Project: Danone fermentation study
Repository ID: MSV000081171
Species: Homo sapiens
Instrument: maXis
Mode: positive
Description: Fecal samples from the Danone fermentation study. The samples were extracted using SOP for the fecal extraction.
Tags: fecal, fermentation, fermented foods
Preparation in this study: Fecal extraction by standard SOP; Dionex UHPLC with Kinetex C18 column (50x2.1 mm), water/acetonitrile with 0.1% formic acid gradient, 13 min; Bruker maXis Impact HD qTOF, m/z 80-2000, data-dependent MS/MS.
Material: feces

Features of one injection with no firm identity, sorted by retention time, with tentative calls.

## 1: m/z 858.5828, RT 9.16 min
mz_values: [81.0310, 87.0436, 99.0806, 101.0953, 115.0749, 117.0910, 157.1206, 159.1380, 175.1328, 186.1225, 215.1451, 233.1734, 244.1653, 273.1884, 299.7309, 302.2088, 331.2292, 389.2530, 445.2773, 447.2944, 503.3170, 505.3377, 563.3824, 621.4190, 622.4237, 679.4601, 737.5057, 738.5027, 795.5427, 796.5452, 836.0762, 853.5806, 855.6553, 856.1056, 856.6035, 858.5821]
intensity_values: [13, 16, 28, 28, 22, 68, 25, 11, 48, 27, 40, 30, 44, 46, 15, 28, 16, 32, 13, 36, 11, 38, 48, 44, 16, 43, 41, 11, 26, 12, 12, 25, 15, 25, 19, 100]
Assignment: By mass alone: 159.1380 C9H19O2+, 117.0910 C6H13O2+, 99.0806 C6H11O+, 87.0436 C4H7O2+.

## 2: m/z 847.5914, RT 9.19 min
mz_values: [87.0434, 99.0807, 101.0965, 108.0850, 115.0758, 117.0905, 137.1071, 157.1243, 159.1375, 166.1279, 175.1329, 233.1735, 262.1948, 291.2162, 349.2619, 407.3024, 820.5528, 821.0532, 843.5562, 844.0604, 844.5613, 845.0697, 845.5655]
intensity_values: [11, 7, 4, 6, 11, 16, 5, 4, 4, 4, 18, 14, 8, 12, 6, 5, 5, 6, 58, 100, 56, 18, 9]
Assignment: By mass alone: 115.0758 C6H11O2+, 99.0807 C6H11O+, 87.0434 C4H7O2+.

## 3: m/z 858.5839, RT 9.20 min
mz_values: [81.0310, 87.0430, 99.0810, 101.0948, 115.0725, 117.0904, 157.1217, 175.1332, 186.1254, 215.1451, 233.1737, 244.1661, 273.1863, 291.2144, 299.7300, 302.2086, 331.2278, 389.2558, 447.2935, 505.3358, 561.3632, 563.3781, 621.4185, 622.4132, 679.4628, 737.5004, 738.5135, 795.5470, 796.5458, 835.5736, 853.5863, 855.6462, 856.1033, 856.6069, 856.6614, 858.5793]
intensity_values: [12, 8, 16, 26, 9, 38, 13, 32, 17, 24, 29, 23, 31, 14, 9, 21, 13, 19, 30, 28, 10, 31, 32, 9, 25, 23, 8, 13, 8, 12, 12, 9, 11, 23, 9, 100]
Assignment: By mass alone: 99.0810 C6H11O+, 87.0430 C4H7O2+.

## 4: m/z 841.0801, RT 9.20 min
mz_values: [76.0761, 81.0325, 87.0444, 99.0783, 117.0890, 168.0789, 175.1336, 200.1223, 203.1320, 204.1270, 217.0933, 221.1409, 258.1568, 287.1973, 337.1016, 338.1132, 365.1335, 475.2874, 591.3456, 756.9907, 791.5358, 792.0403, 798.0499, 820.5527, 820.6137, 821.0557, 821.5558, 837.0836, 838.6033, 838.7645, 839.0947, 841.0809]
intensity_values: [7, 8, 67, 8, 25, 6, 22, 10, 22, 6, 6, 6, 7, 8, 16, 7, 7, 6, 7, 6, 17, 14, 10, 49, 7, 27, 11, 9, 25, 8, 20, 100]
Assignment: By mass alone: 87.0444 C4H7O2+, 76.0761 C3H10NO+.

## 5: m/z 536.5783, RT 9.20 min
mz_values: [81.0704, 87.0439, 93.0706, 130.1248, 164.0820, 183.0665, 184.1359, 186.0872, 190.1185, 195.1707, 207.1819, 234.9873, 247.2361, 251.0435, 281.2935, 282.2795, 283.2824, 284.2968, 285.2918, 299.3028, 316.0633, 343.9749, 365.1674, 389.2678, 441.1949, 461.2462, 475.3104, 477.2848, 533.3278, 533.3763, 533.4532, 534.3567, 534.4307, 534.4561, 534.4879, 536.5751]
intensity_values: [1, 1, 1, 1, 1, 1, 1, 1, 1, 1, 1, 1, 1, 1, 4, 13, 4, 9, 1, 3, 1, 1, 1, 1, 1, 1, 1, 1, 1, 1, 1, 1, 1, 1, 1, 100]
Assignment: Ion formula probably C36H74NO+. A better scan would help confirm this.

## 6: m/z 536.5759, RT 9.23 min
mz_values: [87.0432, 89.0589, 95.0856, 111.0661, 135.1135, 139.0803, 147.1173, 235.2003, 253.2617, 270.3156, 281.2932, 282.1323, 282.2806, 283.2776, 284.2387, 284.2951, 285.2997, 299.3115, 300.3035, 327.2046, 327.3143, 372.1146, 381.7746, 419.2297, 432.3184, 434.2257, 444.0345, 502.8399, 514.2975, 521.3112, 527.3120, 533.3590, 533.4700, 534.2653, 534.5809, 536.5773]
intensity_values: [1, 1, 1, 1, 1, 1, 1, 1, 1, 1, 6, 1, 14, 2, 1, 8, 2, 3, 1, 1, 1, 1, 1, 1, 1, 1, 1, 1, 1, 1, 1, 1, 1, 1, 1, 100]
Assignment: Ion formula probably C36H74NO+. A better scan would help confirm this.

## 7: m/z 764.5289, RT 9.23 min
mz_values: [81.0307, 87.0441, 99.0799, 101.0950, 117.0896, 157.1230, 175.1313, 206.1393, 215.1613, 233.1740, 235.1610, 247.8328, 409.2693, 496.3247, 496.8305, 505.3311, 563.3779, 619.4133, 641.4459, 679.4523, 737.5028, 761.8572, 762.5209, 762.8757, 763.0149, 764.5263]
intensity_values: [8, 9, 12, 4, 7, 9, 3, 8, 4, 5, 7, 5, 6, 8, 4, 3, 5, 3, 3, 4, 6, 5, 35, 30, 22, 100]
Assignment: By mass alone: 157.1230 C9H17O2+, 87.0441 C4H7O2+.

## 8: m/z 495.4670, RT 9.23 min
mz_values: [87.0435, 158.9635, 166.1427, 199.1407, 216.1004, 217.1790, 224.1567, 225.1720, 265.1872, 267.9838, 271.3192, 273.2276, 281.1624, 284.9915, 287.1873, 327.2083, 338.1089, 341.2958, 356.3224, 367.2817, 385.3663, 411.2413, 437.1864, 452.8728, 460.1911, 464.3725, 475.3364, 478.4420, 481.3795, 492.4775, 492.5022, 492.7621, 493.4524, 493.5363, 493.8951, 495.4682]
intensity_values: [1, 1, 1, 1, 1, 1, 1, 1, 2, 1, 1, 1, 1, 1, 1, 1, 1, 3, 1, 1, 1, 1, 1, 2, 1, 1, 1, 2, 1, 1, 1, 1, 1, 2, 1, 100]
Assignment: Losses from the precursor: NH3 to 478.4420. Fragments: 478.4420 C34H56N+, 341.2958 C23H37N2+. Ion formula probably C34H59N2+.

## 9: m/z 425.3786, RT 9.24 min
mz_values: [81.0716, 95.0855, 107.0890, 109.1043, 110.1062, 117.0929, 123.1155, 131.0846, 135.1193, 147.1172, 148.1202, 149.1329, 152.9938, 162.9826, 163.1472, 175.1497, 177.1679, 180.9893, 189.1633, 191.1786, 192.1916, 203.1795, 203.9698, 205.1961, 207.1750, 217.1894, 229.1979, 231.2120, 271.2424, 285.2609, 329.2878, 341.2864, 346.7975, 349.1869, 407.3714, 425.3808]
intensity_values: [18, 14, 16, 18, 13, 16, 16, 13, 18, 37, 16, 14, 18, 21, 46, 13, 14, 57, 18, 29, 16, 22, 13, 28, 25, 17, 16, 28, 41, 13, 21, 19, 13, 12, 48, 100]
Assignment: By mass alone: 163.1472 C12H19+, 149.1329 C11H17+, 147.1172 C11H15+, 131.0846 C10H11+, 95.0855 C7H11+.

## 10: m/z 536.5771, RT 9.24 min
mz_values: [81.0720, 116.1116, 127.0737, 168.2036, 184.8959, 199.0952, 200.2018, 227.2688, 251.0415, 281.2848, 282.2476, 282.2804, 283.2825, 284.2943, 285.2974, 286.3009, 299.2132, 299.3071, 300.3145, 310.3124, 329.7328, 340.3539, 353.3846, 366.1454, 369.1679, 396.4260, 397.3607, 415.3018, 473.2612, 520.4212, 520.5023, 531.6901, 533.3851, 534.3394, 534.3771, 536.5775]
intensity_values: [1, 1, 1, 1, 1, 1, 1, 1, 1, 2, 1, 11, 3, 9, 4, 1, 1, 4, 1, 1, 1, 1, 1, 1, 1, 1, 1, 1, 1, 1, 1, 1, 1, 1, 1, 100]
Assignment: Main product ions: 284.2943 C18H38NO+, 282.2804 C18H36NO+. Ion formula probably C36H74NO+. (p = 0.59).
Structure candidates for C36H73NO [M+H]+, most likely first: N-octadecyloctadecanamide, CCCCCCCCCCCCCCCCCCNC(=O)CCCCCCCCCCCCCCCCC, p=0.31; 16-methyl-N-(16-methylheptadecyl)heptadecanamide, CC(C)CCCCCCCCCCCCCCCNC(=O)CCCCCCCCCCCCCCC(C)C, p=0.03; none of these, p=0.66

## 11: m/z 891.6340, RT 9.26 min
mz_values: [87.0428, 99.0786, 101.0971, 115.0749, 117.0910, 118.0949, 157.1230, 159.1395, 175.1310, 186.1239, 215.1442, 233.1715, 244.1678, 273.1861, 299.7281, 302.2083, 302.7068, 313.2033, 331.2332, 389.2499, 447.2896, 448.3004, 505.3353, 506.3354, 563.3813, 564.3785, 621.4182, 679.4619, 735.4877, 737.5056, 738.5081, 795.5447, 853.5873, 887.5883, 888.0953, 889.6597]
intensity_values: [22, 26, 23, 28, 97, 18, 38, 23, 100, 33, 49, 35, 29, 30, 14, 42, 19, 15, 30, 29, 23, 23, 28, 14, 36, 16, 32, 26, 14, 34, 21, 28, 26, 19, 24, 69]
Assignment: By mass alone: 157.1230 C9H17O2+, 117.0910 C6H13O2+.

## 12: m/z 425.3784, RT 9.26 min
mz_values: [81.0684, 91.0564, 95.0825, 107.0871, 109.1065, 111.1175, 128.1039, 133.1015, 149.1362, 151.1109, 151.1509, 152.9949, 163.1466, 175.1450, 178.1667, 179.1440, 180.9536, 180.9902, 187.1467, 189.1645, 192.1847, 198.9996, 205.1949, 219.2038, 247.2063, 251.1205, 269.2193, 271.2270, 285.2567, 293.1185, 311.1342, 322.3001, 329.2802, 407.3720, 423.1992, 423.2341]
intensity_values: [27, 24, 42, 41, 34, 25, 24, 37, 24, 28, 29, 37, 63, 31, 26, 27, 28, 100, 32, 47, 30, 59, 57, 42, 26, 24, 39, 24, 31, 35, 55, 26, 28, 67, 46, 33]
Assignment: By mass alone: 133.1015 C10H13+, 111.1175 C8H15+.

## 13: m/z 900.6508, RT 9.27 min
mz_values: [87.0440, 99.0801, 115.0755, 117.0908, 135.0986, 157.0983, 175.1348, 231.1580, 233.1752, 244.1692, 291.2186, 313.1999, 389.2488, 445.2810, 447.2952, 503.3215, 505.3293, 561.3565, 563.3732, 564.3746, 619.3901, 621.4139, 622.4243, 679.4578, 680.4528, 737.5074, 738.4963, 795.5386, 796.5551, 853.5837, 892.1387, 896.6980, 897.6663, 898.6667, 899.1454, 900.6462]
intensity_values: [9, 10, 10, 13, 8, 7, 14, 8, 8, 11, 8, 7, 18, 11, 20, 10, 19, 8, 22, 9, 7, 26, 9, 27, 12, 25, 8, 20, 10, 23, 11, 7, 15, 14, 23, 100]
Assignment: By mass alone: 115.0755 C6H11O2+, 87.0440 C4H7O2+.

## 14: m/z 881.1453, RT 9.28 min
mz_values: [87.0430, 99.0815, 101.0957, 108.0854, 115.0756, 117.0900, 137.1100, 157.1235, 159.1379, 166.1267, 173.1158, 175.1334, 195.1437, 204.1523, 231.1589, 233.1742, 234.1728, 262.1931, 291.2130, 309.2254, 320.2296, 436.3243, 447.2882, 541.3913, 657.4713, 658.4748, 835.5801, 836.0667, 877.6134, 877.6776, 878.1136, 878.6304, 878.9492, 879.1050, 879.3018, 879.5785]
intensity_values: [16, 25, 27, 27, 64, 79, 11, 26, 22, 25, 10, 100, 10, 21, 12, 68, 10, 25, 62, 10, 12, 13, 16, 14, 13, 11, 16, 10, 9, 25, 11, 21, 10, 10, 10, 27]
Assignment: By mass alone: 159.1379 C9H19O2+, 115.0756 C6H11O2+, 87.0430 C4H7O2+.

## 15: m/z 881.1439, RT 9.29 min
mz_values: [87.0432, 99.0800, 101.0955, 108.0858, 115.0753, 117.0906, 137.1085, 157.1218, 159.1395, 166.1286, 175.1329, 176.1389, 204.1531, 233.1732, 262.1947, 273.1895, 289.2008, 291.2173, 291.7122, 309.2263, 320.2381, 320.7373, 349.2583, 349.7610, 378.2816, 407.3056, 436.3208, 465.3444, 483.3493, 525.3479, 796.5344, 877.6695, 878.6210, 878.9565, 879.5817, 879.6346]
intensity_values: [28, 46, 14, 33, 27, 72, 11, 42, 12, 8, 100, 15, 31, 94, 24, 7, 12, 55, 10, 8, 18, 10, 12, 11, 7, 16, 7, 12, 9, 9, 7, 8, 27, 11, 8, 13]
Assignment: By mass alone: 115.0753 C6H11O2+, 87.0432 C4H7O2+.

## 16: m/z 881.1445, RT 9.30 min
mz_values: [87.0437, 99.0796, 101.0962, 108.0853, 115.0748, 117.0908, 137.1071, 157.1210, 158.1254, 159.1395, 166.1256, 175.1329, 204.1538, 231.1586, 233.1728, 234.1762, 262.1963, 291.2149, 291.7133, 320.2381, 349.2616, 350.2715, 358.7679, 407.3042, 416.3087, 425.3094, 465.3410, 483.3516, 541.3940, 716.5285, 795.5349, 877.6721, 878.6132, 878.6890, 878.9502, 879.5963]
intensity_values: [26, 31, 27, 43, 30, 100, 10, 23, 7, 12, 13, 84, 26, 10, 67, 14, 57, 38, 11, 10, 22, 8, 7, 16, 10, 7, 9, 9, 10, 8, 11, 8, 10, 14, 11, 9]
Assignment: By mass alone: 137.1071 C8H13N2+, 101.0962 C6H13O+, 87.0437 C4H7O2+.
